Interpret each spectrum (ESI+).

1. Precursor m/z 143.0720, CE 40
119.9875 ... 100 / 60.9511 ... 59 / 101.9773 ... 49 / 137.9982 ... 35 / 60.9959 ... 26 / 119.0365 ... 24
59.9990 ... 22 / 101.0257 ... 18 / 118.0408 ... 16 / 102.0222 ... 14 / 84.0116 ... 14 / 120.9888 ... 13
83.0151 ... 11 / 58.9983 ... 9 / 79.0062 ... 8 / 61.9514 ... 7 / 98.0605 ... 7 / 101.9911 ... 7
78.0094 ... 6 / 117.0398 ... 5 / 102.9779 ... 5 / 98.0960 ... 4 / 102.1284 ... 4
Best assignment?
No confident formula. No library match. The spectrum may be mixed. RT = 343 s

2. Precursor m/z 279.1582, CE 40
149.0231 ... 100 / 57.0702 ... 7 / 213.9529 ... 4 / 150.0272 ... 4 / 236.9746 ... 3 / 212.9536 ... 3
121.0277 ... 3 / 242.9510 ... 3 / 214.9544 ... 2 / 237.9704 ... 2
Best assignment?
Tentatively Dibutyl phthalate, CCCCOC(=O)c1ccccc1C(=O)OCCCC or a related isomer (C16H22O4, [M+H]+). A better scan would help confirm this. (p = 0.64). RT = 343 s.
Structure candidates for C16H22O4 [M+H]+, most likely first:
  Dibutyl phthalate, CCCCOC(=O)c1ccccc1C(=O)OCCCC: 0.64
  Diisobutyl phthalate, CC(C)COC(=O)c1ccccc1C(=O)OCC(C)C: 0.08
  other: 0.28
Peak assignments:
  149.0231: C8H5O3+
  57.0702: C4H9+

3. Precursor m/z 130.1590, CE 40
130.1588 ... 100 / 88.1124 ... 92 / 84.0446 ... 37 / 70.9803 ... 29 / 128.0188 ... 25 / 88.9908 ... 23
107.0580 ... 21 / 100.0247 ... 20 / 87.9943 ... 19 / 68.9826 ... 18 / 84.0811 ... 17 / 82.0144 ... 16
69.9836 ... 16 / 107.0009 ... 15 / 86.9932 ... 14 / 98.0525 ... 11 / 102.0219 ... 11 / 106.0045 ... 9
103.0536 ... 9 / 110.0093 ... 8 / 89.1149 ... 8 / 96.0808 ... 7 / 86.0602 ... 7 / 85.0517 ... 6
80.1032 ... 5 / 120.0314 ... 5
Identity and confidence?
Best ion formula, uncertain: C8H20N+. The spectrum may be mixed. RT = 343 s

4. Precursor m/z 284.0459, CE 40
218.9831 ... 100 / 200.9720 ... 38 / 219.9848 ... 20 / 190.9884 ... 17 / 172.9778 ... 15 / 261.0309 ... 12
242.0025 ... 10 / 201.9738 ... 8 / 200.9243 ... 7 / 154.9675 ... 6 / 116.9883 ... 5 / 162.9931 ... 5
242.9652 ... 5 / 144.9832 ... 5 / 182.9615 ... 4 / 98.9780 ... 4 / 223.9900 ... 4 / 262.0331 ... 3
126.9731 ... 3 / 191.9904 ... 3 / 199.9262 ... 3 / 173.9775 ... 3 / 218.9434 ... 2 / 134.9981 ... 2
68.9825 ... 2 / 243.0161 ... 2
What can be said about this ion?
Likely inorganic or metal-containing ion. (p = 0.80). RT = 343 s

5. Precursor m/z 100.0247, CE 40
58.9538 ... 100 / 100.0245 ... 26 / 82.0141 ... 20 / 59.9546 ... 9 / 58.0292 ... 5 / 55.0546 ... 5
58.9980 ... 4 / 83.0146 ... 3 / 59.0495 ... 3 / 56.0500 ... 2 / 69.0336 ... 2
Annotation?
Losses from the precursor: H2O to 82.0141. No confident formula. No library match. RT = 344 s

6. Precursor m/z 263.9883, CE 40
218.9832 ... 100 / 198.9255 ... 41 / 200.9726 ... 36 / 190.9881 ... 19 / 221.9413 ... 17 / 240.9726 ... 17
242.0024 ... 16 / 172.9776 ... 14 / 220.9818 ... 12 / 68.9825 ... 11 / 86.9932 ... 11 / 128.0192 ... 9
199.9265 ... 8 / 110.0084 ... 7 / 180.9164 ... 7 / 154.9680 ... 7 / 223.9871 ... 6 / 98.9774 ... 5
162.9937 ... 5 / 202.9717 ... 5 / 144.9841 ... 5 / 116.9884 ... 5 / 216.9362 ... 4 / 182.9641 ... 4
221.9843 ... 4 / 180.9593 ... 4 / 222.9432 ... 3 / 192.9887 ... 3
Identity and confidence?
Likely inorganic or metal-containing ion. (p = 0.80). RT = 344 s

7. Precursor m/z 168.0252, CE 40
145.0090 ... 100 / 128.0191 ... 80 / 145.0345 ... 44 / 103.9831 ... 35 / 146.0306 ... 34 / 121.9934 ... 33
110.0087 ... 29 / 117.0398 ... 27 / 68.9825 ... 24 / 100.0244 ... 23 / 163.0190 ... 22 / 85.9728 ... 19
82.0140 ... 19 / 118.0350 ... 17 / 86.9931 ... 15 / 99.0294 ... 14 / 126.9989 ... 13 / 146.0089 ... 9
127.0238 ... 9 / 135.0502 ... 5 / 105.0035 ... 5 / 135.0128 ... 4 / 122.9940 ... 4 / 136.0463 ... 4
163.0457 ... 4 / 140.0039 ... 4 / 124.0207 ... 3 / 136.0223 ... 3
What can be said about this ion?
Reads as magnesium adduct ion (MgC4H6N3O3+). (p = 0.53) The spectrum may be mixed. RT = 344 s

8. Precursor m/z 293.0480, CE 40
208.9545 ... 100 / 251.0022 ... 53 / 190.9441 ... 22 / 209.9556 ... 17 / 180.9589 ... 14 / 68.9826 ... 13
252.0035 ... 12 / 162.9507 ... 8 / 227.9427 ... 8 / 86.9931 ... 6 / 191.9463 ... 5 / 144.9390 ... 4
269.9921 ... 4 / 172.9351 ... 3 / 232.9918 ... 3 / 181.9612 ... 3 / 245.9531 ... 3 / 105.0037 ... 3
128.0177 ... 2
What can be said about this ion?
Likely inorganic or metal-containing ion. (p = 0.80). RT = 344 s

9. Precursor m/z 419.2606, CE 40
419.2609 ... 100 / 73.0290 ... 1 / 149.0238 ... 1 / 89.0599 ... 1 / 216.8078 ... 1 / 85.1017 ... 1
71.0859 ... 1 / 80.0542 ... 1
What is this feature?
Best ion formula, uncertain: C19H40NaO8+. This ion alone may not settle the call. (p = 0.76). RT = 344 s.
Peak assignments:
  419.2609: C19H40NaO8+ (precursor)
  89.0599: C4H9O2+
  85.1017: C6H13+
  73.0290: C3H5O2+
  71.0859: C5H11+

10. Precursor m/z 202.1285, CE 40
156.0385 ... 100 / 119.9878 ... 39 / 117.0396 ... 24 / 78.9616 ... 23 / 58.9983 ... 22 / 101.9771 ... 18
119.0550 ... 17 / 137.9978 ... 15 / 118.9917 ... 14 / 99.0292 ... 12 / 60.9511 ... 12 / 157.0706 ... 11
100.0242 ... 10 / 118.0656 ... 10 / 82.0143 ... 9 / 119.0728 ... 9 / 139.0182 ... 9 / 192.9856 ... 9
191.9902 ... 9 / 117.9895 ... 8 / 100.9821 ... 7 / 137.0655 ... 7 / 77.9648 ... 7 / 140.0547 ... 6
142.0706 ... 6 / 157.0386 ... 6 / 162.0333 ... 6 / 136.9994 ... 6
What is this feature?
Losses from the precursor: C2H7N to 157.0706. No confident formula. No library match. RT = 344 s

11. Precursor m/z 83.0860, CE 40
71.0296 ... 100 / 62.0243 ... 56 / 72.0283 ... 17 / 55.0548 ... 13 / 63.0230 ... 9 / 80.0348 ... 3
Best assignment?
By mass alone: 55.0548 C4H7+. No confident formula. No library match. The spectrum may be mixed. RT = 344 s

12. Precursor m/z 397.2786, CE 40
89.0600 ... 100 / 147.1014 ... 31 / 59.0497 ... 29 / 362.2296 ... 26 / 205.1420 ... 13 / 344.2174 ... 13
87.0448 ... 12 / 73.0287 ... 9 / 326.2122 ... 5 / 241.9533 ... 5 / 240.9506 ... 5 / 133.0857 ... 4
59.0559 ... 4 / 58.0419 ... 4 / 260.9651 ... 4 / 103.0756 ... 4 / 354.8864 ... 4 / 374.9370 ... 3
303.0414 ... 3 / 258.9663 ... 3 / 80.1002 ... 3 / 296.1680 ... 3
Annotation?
Best ion formula, uncertain: C19H41O8+. (p = 0.77). RT = 344 s.
Structure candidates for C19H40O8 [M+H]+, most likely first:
  COCC(O)COC(C)COC(C)COC(C)COC(C)COC(C)CO: 0.11
  CC(CO)OCC(C)OCC(C)OCC(C)OCC(C)OCCOCCO (in silico): 0.06
  other: 0.83
Peak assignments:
  147.1014: C7H15O3+
  89.0600: C4H9O2+
  87.0448: C4H7O2+
  73.0287: C3H5O2+
  59.0497: C3H7O+

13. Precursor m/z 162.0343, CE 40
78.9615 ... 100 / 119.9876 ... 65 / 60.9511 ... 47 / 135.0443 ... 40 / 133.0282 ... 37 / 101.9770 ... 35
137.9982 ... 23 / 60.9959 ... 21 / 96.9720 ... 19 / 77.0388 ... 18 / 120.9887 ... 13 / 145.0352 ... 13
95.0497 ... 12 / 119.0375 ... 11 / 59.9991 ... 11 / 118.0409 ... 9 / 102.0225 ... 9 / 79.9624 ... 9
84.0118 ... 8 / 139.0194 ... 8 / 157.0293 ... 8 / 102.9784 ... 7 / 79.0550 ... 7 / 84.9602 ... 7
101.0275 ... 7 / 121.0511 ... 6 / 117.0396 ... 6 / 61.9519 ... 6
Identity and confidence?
Losses from the precursor: C3H6 to 119.9876. No confident formula. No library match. RT = 344 s

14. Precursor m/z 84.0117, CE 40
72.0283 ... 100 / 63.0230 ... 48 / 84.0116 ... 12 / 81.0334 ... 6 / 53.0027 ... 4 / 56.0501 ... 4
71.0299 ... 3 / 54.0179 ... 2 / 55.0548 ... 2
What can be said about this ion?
No confident formula. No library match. The spectrum may be mixed. RT = 344 s

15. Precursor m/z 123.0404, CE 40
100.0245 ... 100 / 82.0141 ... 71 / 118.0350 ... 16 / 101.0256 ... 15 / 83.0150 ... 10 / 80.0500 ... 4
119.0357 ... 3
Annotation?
Reads as magnesium adduct ion (MgC4H7N2O+). (p = 0.75). RT = 344 s

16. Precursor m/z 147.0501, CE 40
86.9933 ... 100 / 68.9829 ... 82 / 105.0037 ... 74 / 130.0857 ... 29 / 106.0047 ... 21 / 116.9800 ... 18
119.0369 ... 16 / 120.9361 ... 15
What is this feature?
Reads as magnesium adduct ion (MgC4H11O4+). (p = 0.54). RT = 344 s

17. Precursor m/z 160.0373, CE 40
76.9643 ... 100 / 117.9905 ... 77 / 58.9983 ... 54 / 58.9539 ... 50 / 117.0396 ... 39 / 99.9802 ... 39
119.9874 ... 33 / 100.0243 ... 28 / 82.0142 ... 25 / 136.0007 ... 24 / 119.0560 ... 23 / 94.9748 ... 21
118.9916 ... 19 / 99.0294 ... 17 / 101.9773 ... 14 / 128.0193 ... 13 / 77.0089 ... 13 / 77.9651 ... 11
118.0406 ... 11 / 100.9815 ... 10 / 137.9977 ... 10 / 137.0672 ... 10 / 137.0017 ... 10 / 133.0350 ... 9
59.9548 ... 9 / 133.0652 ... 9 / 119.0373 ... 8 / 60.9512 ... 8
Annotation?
Reads as magnesium adduct ion (MgC5H11NOCl+). (p = 0.57). RT = 344 s

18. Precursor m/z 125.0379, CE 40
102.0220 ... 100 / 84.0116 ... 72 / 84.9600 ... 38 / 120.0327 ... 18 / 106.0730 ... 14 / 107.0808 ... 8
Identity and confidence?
Reads as calcium adduct ion (CaC4H9N2+). (p = 0.61). RT = 344 s

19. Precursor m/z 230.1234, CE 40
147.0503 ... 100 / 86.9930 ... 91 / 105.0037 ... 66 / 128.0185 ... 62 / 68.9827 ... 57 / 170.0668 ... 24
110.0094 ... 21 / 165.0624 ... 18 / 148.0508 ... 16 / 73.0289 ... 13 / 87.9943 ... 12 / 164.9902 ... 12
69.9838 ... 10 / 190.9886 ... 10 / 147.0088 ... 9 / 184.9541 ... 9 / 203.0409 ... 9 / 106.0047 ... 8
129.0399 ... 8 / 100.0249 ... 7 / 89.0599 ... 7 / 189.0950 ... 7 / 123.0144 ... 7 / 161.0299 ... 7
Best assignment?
No confident formula. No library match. RT = 345 s

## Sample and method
Source: Homo sapiens
Instrument: Thermo Q Exactive HF-X Orbitrap
Run details: method: positive ion mode; material: gastric cancer cells; strain: SNU-668 Erastin-resistant; genotype: non-targeting control shRNA; chromatography: Reversed phase; ACQUITY UPLC HSS T3 (100 x 2.1 mm, 1.8 µm); treatment: Control
Project: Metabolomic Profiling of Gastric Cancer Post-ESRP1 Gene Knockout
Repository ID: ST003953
